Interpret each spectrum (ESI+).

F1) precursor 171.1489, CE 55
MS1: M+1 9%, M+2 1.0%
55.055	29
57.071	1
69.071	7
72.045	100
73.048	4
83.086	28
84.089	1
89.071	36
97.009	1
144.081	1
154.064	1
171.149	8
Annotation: Likely formula C9H18N2O ([M+H]+, ion C9H19N2O+). tR 5.3 min.
Peak assignments: 171.149 = C9H19N2O+ precursor; 89.071 = C3H9N2O+; 83.086 = C6H11+; 72.045 = C3H6NO+; 69.071 = C5H9+; 55.055 = C4H7+
Ranked candidates for C9H18N2O [M+H]+: 3-Cyclohexyl-1,1-dimethylurea, CN(C)C(=O)NC1CCCCC1 (0.27); not listed (0.73)

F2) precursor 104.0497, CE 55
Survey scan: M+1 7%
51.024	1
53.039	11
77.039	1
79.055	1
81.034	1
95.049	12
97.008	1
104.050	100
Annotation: Ion formula probably C7H6N+. This spectrum alone may not be enough to confirm it. tR 5.3 min.

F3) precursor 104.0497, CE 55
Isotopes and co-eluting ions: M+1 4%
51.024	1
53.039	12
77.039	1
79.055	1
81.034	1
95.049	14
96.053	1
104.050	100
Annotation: Ion formula C7H6N+; adduct and structure open. tR 5.4 min.

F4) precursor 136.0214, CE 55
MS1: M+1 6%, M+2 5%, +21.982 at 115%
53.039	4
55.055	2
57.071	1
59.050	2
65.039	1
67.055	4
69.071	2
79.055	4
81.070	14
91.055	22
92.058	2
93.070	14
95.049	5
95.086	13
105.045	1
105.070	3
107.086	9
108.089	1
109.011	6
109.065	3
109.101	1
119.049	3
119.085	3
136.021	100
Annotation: Ion formula probably C7H6NS+. tR 5.2 min.

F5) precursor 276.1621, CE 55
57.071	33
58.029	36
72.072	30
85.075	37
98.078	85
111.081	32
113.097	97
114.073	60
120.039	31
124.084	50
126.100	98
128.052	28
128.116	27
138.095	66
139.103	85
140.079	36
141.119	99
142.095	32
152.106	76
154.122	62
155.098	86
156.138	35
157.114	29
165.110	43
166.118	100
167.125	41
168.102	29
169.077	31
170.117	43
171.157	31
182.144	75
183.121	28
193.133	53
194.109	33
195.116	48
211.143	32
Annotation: Fragments with one fitting formula: 156.138 C9H18NO+, 58.029 C2H4NO+. tR 5.4 min.

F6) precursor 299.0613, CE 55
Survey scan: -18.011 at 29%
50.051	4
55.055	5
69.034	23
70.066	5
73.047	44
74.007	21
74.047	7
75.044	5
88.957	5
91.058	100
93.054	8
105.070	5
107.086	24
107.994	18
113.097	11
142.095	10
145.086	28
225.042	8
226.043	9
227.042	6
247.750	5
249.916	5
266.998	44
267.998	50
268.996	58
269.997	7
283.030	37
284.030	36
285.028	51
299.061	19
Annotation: Fragments with one fitting formula: 93.054 C3H9O3+, 75.044 C3H7O2+. tR 5.3 min.

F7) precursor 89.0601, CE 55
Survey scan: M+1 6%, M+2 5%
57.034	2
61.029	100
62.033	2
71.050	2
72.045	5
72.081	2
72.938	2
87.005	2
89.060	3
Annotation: Likely formula C4H8O2 ([M+H]+, ion C4H9O2+). tR 5.3 min.
Peak assignments: 89.060 = C4H9O2+ precursor; 61.029 = C2H5O2+
Ranked candidates for C4H8O2 [M+H]+: Ethyl acetate, CCOC(C)=O (0.41); 2-methoxy-3-methyloxirane, COC1OC1C (0.05); 2-methyloxetan-2-ol, CC1(O)CCO1 (0.04); not listed (0.50)

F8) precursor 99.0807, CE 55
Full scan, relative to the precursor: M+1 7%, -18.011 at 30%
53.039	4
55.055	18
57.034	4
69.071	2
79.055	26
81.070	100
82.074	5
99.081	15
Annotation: Likely formula C6H10O ([M+H]+, ion C6H11O+). tR 5.4 min.
Peak assignments: 99.081 = C6H11O+ precursor; 81.070 = C6H9+; 57.034 = C3H5O+; 55.055 = C4H7+; 53.039 = C4H5+
Ranked candidates for C6H10O [M+H]+: Cyclohexanone, O=C1CCCCC1 (0.25); 3-methylcyclopentanone, CC1CCC(=O)C1 (0.08); 4-hexen-3-one, CC=CC(=O)CC (0.07); not listed (0.60)

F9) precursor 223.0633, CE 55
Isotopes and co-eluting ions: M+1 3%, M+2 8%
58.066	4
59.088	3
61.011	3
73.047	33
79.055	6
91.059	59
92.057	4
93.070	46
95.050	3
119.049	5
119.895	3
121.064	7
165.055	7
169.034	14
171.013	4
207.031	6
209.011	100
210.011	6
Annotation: Fragments with one fitting formula: 121.064 C8H9O+, 93.070 C7H9+. tR 5.3 min.

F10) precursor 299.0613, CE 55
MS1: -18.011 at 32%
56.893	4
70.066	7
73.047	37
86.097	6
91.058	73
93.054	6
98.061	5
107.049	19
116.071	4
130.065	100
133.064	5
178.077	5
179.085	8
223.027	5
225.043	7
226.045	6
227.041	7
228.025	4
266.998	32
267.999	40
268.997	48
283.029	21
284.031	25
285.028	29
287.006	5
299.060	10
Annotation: Fragments with one fitting formula: 130.065 C9H8N+, 93.054 C3H9O3+, 86.097 C5H12N+. Possible markers: 130.065 (indole methylene). tR 5.4 min.

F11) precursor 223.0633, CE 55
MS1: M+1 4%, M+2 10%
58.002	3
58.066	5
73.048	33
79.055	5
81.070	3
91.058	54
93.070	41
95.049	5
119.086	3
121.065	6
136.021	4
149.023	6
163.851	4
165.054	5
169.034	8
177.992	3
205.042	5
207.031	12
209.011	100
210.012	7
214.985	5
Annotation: Fragments with one fitting formula: 121.065 C8H9O+, 95.049 C6H7O+, 93.070 C7H9+, 79.055 C6H7+. tR 5.2 min.

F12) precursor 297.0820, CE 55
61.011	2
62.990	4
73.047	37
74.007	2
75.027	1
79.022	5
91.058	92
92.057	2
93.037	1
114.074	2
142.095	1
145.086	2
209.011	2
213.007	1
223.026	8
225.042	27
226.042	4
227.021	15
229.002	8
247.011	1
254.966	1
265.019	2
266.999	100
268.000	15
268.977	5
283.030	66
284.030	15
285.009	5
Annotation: Likely siloxane background ion. tR 5.3 min.

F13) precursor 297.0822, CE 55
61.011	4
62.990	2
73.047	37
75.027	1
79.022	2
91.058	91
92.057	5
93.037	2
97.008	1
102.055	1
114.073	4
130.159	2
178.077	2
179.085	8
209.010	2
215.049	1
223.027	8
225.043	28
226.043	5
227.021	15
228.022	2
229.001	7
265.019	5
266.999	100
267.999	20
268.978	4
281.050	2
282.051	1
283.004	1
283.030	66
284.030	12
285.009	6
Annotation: Likely siloxane background ion. tR 5.5 min.

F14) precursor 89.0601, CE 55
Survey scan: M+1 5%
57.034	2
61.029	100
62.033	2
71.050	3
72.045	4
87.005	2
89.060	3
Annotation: Likely formula C4H8O2 ([M+H]+, ion C4H9O2+). tR 5.4 min.
Peak assignments: 89.060 = C4H9O2+ precursor; 61.029 = C2H5O2+
Ranked candidates for C4H8O2 [M+H]+: Ethyl acetate, CCOC(C)=O (0.41); 2-methoxy-3-methyloxirane, COC1OC1C (0.05); 2-methyloxetan-2-ol, CC1(O)CCO1 (0.04); not listed (0.50)

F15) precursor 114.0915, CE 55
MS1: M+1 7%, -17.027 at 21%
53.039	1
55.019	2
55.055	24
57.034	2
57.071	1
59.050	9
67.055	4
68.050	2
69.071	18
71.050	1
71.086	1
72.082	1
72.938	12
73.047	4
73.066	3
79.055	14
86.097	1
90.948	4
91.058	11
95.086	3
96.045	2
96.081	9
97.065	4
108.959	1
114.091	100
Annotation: Likely formula C6H11NO ([M+H]+, ion C6H12NO+). tR 5.2 min.
Peak assignments: 114.091 = C6H12NO+ precursor; 97.065 = C6H9O+; 96.081 = C6H10N+; 79.055 = C6H7+; 73.066 = C4H9O+; 69.071 = C5H9+; 68.050 = C4H6N+; 67.055 = C5H7+; 59.050 = C3H7O+; 57.034 = C3H5O+; 55.055 = C4H7+; 55.019 = C3H3O+
Ranked candidates for C6H11NO [M+H]+: Caprolactam, OC1=NCCCCC1 (0.42); not listed (0.58)

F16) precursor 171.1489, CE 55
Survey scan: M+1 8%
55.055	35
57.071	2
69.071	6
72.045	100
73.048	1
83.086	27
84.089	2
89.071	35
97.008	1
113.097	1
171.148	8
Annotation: Likely formula C9H18N2O ([M+H]+, ion C9H19N2O+). tR 5.2 min.
Peak assignments: 171.148 = C9H19N2O+ precursor; 89.071 = C3H9N2O+; 83.086 = C6H11+; 72.045 = C3H6NO+; 69.071 = C5H9+; 55.055 = C4H7+
Ranked candidates for C9H18N2O [M+H]+: 3-Cyclohexyl-1,1-dimethylurea, CN(C)C(=O)NC1CCCCC1 (0.27); not listed (0.73)

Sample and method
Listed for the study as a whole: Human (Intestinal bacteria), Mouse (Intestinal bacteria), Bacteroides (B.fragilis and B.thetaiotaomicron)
Acquired on: Thermo Q-Exactive HF
Sample metadata: material: culture medium supernatant; method: Fmoc-derivatization-LC-HRMS; treatment: 13C-labelled inulin tracer; time: 24 h
Study: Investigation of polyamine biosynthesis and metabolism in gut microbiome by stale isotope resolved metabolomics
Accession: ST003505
